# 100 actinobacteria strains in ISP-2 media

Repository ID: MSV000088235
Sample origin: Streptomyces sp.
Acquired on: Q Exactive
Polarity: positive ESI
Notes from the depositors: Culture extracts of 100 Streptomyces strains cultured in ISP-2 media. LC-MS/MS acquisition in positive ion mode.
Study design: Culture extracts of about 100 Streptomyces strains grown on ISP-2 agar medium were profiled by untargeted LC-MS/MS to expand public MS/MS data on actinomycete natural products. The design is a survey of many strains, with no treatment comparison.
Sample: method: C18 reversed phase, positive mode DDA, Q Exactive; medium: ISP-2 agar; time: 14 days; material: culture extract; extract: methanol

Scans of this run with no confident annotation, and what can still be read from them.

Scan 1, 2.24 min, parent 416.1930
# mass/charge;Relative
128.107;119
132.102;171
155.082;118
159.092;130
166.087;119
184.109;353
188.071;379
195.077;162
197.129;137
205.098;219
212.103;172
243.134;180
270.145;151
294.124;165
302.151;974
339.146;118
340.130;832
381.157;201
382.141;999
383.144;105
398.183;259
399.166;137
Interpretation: Ion formula C20H26N5O5+; adduct and structure open.
Peak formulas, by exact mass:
128.107: C7H14NO+
132.102: C6H14NO2+
155.082: C7H11N2O2+
159.092: C10H11N2+
166.087: C9H12NO2+
184.109: C8H14N3O2+
188.071: C11H10NO2+
195.077: C9H11N2O3+
197.129: C10H17N2O2+
205.098: C11H13N2O2+
212.103: C9H14N3O3+
243.134: C11H19N2O4+ loss of C9H7N3O
270.145: C12H20N3O4+ loss of C8H6N2O
294.124: C17H16N3O2+ loss of C3H10N2O3
302.151: C16H20N3O3+ loss of C4H6N2O2
339.146: C18H19N4O3+ loss of C2H7NO2
340.130: C18H18N3O4+ loss of C2H8N2O
381.157: C20H21N4O4+ loss of H2O + NH3
398.183: C20H24N5O4+ loss of H2O
399.166: C20H23N4O5+ loss of NH3

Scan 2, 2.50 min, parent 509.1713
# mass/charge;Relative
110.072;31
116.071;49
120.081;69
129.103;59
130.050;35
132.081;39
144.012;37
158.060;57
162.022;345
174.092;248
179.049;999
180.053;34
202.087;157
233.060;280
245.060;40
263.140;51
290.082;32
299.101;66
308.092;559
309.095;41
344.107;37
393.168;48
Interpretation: Small ions: 129.103 C6H13N2O+, 120.081 C8H10N+.

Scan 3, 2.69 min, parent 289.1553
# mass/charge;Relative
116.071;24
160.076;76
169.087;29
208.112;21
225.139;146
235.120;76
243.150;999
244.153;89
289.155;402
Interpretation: Likely formula C16H20N2O3 ([M+H]+, ion C16H21N2O3+).
Peak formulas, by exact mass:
160.076: C10H10NO+ loss of C6H11NO2
225.139: C15H17N2+ loss of CH2O2 + H2O
243.150: C15H19N2O+ loss of CH2O2
289.155: C16H21N2O3+ (precursor)

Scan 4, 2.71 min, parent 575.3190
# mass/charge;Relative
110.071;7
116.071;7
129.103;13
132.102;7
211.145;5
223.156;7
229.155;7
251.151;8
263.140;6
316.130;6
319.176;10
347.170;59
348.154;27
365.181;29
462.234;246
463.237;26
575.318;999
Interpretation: Likely formula C26H44N6O7 ([M+Na]+, ion C26H44N6NaO7+).
Peak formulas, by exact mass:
129.103: C6H13N2O+
575.318: C26H44N6NaO7+ (precursor)

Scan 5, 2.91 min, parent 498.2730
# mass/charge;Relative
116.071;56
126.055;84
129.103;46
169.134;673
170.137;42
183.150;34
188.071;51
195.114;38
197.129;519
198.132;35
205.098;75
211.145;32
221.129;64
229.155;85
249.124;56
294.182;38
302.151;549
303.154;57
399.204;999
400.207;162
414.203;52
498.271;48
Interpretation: Small ions: 169.134 C9H17N2O+, 126.055 C6H8NO2+, 116.071 C5H10NO2+.

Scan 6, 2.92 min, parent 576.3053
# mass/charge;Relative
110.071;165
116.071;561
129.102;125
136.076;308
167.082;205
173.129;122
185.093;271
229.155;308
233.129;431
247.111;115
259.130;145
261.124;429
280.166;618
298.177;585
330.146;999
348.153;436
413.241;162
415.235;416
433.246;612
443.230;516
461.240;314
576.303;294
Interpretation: Small ions: 136.076 C8H10NO+, 129.102 C6H13N2O+, 116.071 C5H10NO2+. Often a marker: 136.076 (tyrosine immonium); isomers are possible.

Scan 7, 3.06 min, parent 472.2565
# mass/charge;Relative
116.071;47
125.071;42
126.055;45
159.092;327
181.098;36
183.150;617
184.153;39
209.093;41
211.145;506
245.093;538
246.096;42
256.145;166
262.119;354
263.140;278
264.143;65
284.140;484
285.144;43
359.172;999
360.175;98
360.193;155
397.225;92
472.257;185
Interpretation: Likely formula C24H33N5O5 ([M+H]+, ion C24H34N5O5+). A better scan would help confirm this.
Peak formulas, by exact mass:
116.071: C5H10NO2+
125.071: C6H9N2O+
126.055: C6H8NO2+
159.092: C10H11N2+
183.150: C10H19N2O+
209.093: C10H13N2O3+
211.145: C11H19N2O2+
245.093: C13H13N2O3+
256.145: C15H18N3O+
262.119: C13H16N3O3+
263.140: C14H19N2O3+
284.140: C16H18N3O2+ loss of C8H16N2O3
359.172: C18H23N4O4+ loss of C6H11NO
472.257: C24H34N5O5+ (precursor)

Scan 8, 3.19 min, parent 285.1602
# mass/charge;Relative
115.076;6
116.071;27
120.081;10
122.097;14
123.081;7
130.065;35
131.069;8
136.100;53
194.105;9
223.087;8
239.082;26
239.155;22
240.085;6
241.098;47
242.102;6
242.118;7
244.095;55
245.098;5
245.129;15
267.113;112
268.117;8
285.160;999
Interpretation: Likely formula C17H20N2O2 ([M+H]+, ion C17H21N2O2+).
Peak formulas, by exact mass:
115.076: C6H11O2+ loss of C11H10N2
116.071: C5H10NO2+ loss of C12H11N
120.081: C8H10N+ loss of C9H11NO2
122.097: C8H12N+ loss of C9H9NO2
123.081: C8H11O+ loss of C9H10N2O
130.065: C9H8N+ loss of C8H13NO2
136.100: C8H12N2+•
223.087: C14H11N2O+ loss of C3H10O
239.155: C16H19N2+ loss of CH2O2
241.098: C14H13N2O2+ loss of C3H8
242.118: C15H16NO2+ loss of C2H5N
245.129: C14H17N2O2+ loss of C3H4
285.160: C17H21N2O2+ (precursor)
Possible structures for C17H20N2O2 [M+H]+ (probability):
tropicamide, CCN(Cc1ccncc1)C(=O)C(CO)c1ccccc1: 16%
COc1cc(C2CN(C)Cc3c(N)cccc32)ccc1O: 4%
other: 80%

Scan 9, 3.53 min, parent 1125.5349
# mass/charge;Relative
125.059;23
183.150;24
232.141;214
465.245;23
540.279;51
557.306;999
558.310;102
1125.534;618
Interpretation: Ion formula probably C58H74N10NaO12+. This ion alone may not settle the call. Much of the strong signal is not assigned to this ion.

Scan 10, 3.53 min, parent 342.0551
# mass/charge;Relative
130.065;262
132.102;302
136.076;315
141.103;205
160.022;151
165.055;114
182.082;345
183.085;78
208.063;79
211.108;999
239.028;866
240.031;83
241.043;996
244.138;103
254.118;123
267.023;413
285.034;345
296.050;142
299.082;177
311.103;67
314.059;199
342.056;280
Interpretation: Ion formula C16H12N3O4S+; adduct and structure open.
Peak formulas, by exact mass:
130.065: C9H8N+
160.022: C9H6NS+ loss of C7H6N2O4
239.028: C13H7N2OS+ loss of C3H5NO3
241.043: C13H9N2OS+ loss of C3H3NO3
285.034: C14H9N2O3S+ loss of C2H3NO
296.050: C15H10N3O2S+ loss of CH2O2
314.059: C15H12N3O3S+ loss of CO
342.056: C16H12N3O4S+ (precursor)
Possible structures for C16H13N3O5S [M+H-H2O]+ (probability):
Indolokine A8, O=C(O)CNC(=O)C1=NC(C(=O)O)=C(c2c[nH]c3ccccc23)SC1: 30%
other: 70%

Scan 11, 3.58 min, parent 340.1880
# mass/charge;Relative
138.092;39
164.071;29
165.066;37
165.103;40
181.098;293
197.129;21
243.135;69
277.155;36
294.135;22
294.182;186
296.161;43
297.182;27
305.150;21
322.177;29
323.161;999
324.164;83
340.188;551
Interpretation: Likely formula C16H25N3O5 ([M+H]+, ion C16H26N3O5+).
Peak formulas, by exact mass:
165.103: C9H13N2O+ loss of C7H13NO4
181.098: C9H13N2O2+ loss of C7H13NO3
243.135: C11H19N2O4+ loss of C5H7NO
294.182: C15H24N3O3+ loss of CH2O2
296.161: C14H22N3O4+ loss of C2H4O
323.161: C16H23N2O5+ loss of NH3
340.188: C16H26N3O5+ (precursor)

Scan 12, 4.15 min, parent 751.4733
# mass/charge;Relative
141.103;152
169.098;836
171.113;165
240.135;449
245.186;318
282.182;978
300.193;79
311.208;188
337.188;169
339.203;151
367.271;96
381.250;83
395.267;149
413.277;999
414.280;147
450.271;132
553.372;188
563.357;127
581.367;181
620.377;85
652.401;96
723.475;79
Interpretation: Small ions: 141.103 C7H13N2O+. Tentative formulas, best first: C40H67N2O11+, score 0.11.

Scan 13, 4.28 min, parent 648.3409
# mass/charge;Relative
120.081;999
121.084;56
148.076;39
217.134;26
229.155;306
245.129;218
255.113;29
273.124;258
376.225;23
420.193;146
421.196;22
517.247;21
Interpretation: Small ions: 120.081 C8H10N+. Often a marker: 120.081 (phenylalanine immonium); isomers are possible.

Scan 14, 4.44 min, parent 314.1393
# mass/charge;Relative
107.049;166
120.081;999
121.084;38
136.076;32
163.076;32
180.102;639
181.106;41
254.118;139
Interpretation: [M+H]+ of C18H19NO4; best candidate, uncertain: COC(=O)C(Cc1ccccc1)NC(=O)Cc1ccc(O)cc1. Likely class: Carboxylic acids and derivatives.
Peak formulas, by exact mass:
107.049: C7H7O+
120.081: C8H10N+ loss of C10H10O4
180.102: C10H14NO2+ loss of C8H6O2
254.118: C16H16NO2+ loss of C2H4O2
Possible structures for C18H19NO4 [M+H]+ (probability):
COC(=O)C(Cc1ccccc1)NC(=O)Cc1ccc(O)cc1: 58%
other: 42%

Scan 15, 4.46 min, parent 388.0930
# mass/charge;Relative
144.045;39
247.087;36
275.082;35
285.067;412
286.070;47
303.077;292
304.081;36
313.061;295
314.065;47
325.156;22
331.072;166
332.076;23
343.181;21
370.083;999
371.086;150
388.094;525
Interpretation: Mass differences fit H2O to 370.083, C2H5NO2 to 313.061. Tentative formulas, best first: C21H14N3O5+, score 0.81; C19H19NO6P+, score 0.12. The first would be C21H13N3O5 as [M+H]+. Assuming C21H14N3O5+: main product ions: 370.083 C21H12N3O4+, 331.072 C19H11N2O4+, 303.077 C18H11N2O3+.

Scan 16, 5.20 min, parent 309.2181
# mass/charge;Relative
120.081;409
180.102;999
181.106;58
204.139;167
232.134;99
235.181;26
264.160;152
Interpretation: [M+NH4]+ of C17H25NO3; a weak lead is methyl 2-(heptanoylamino)-3-phenylpropanoate, CCCCCCC(=O)NC(Cc1ccccc1)C(=O)OC or something close to it. Likely class: Carboxylic acids and derivatives.
Peak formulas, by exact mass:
120.081: C8H10N+ loss of C9H19NO3
180.102: C10H14NO2+ loss of C7H15NO
204.139: C13H18NO+ loss of C4H11NO2
232.134: C14H18NO2+ loss of C3H11NO
264.160: C15H22NO3+ loss of C2H7N
Possible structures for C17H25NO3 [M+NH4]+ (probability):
Phe-C8:0, CCCCCCCC(=O)NC(Cc1ccccc1)C(=O)O: 12%
methyl 2-(heptanoylamino)-3-phenylpropanoate, CCCCCCC(=O)NC(Cc1ccccc1)C(=O)OC: 7%
other: 81%

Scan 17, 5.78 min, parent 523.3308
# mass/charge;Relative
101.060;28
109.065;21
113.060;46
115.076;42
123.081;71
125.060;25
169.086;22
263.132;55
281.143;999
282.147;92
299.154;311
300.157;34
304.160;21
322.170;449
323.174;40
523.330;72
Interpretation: Small ions: 123.081 C8H11O+. Tentative formulas, best first: C27H47N4O4S+, score 0.09.

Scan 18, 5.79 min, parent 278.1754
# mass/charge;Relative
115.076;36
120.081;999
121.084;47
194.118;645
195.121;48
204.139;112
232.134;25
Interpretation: [M+H]+ of C16H23NO3; a weak lead is Phe-C7:0, CCCCCCC(=O)NC(Cc1ccccc1)C(=O)O or something close to it. Likely class: Carboxylic acids and derivatives.
Peak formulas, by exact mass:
120.081: C8H10N+ loss of C8H14O3
194.118: C11H16NO2+ loss of C5H8O
204.139: C13H18NO+ loss of C3H6O2

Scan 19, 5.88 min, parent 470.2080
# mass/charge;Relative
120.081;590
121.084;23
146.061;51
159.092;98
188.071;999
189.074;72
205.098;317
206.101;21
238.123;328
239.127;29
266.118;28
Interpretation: Ion formula probably C28H28N3O4+. Likely class: Carboxylic acids and derivatives.
Peak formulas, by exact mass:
120.081: C8H10N+
146.061: C9H8NO+
159.092: C10H11N2+
188.071: C11H10NO2+
205.098: C11H13N2O2+
238.123: C16H16NO+

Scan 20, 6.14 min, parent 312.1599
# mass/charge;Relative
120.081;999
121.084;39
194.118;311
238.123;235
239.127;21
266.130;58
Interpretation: [M+H]+ of C19H21NO3; best candidate, uncertain: ethyl 3-phenyl-2-[(2-phenylacetyl)amino]propanoate, CCOC(=O)C(Cc1ccccc1)NC(=O)Cc1ccccc1.
Peak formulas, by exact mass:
120.081: C8H10N+ loss of C11H12O3
194.118: C11H16NO2+ loss of C8H6O
238.123: C16H16NO+ loss of C3H6O2
Possible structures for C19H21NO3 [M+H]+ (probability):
ethyl 3-phenyl-2-[(2-phenylacetyl)amino]propanoate, CCOC(=O)C(Cc1ccccc1)NC(=O)Cc1ccccc1: 59%
other: 41%
